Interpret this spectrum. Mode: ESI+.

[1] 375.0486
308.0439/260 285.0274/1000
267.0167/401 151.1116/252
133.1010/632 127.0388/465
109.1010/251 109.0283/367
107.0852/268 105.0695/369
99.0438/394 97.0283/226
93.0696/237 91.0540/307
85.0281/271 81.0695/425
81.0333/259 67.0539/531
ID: Low-mass fragments fit 151.1116 C10H15O+, 133.1010 C10H13+, 127.0388 C6H7O3+, 109.1010 C8H13+, 109.0283 C6H5O2+, 107.0852 C8H11+, 105.0695 C8H9+, 99.0438 C5H7O2+, 97.0283 C5H5O2+, 93.0696 C7H9+, 91.0540 C7H7+, 85.0281 C4H5O2+, 81.0695 C6H9+, 81.0333 C5H5O+, 67.0539 C5H7+. Tentative formulas, best first: C13H15N2O9S+, score 0.29. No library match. Elutes at 5.2 min.

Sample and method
Source: Piper
Mass spectrometer: Orbitrap ID-X
Preparation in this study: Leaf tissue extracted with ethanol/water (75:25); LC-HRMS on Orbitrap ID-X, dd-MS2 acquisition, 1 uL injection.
Sample metadata: method: LC-HRMS Orbitrap ID-X, dd-MS2, 1 uL injection; material: leaf; extract: ethanol/water 75:25
Data set: Piper Plants LC-HRMS Screening
Keywords: Piper, Plants, DDA Acquisition, Alkaloids
